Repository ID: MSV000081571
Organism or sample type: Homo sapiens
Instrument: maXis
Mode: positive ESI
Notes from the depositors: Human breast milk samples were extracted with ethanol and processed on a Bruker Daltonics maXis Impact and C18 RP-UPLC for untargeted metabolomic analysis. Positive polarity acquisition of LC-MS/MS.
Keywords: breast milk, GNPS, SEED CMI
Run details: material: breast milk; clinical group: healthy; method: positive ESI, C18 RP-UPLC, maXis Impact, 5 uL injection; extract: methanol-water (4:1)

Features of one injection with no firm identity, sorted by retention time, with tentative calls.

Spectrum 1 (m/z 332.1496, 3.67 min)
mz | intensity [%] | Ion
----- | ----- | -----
105.0341 | 36 | C7H5O+
116.9938 | 4 | 
135.0020 | 5 | 
149.0592 | 100 | C9H9O2+ (C9H13NO3 lost)
185.9535 | 4 | 
187.0448 | 5 | 
191.0224 | 4 | 
211.0617 | 5 | 
216.9076 | 8 | 
234.8959 | 5 | 
236.9665 | 4 | 
241.0810 | 5 | 
247.0821 | 6 | 
251.1219 | 5 | 
268.8521 | 4 | 
278.9438 | 4 | 
295.1930 | 8 | 
313.2126 | 8 | 
Interpretation: Best ion formula, uncertain: C18H22NO5+.

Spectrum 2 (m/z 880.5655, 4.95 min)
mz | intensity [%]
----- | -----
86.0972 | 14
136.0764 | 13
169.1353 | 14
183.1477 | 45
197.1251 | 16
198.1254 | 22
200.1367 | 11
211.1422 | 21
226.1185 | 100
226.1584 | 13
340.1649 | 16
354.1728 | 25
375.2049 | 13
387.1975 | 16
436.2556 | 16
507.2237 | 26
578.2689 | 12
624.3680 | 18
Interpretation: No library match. No confident formula. Fragments with one fitting formula: 136.0764 C8H10NO+.

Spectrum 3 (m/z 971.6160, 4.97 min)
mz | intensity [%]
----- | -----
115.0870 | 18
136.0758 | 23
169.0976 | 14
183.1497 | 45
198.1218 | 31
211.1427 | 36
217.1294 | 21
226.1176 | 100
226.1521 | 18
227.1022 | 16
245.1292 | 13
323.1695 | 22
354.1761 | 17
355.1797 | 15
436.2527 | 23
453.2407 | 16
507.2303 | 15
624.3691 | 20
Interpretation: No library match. No confident formula. Fragments with one fitting formula: 136.0758 C8H10NO+, 115.0870 C5H11N2O+.

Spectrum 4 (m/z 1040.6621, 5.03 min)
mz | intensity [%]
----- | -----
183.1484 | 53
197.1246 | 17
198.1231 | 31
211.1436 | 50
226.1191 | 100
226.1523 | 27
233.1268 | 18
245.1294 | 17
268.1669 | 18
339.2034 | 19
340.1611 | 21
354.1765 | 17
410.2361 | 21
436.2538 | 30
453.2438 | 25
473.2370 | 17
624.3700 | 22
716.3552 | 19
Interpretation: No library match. No confident formula.

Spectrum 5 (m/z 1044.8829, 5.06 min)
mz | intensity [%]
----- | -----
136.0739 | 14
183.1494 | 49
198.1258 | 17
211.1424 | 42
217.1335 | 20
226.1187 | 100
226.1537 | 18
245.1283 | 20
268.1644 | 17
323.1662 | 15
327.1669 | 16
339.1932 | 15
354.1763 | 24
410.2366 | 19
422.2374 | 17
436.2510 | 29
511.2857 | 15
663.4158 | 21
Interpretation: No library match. No confident formula.

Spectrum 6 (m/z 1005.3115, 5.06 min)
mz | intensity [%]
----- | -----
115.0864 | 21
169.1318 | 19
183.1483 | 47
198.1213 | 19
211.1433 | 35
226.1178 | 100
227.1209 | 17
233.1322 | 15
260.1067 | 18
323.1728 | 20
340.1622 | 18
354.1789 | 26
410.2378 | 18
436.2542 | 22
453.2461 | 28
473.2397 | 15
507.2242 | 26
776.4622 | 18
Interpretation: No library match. No confident formula. Fragments with one fitting formula: 115.0864 C5H11N2O+.

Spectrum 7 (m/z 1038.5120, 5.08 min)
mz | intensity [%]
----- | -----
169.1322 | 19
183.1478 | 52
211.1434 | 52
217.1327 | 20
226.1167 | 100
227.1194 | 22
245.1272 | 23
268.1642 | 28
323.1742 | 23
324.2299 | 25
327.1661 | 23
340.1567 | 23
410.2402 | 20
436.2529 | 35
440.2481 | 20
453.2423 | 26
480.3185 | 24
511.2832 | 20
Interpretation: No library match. No confident formula.

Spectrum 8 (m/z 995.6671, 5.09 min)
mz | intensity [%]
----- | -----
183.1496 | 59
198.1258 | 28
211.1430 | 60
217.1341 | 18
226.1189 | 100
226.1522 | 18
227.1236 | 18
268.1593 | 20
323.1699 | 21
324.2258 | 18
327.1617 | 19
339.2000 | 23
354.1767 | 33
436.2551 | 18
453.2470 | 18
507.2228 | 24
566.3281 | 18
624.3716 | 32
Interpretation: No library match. No confident formula.

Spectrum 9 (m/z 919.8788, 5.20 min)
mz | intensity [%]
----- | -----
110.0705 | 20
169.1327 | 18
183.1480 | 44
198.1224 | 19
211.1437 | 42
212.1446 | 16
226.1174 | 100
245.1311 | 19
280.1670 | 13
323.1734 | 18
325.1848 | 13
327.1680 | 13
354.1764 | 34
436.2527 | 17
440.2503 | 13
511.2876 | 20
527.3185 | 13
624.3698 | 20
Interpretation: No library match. No confident formula. Fragments with one fitting formula: 110.0705 C5H8N3+.

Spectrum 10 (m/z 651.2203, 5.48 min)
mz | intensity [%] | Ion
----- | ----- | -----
187.0317 | 7 | 
231.9122 | 7 | 
269.7211 | 7 | 
273.9115 | 8 | 
307.9790 | 9 | 
328.9906 | 6 | 
337.1072 | 100 | C20H17O5+
338.1085 | 17 | 
398.1367 | 7 | 
443.0272 | 9 | 
468.0625 | 9 | 
480.8854 | 7 | 
564.0780 | 7 | 
565.7975 | 9 | 
594.9941 | 8 | 
602.0206 | 10 | 
622.0314 | 12 | 
633.0084 | 7 | 
Interpretation: Best ion formula, uncertain: C36H36NaO10+.

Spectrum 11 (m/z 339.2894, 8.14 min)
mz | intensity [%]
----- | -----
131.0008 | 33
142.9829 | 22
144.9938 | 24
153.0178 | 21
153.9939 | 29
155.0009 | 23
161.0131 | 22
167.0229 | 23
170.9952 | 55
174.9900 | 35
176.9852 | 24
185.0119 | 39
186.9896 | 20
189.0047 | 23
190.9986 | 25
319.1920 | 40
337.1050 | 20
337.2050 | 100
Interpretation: Composition C21H39O3+; not identified further. This ion alone may not settle the call. Some main peaks are unassigned, so the spectrum may be mixed.

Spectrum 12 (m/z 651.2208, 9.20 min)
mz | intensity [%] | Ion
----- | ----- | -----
99.9463 | 7 | 
105.0380 | 6 | 
108.0892 | 6 | 
169.9697 | 5 | 
174.0003 | 5 | 
184.0732 | 5 | 
208.0692 | 5 | 
317.0005 | 7 | 
337.1042 | 100 | C18H18NaO5+
338.1100 | 12 | 
339.1086 | 10 | 
339.3421 | 5 | 
460.8268 | 5 | 
525.6842 | 5 | 
540.3167 | 6 | 
Interpretation: Best ion formula, uncertain: C36H36NaO10+.
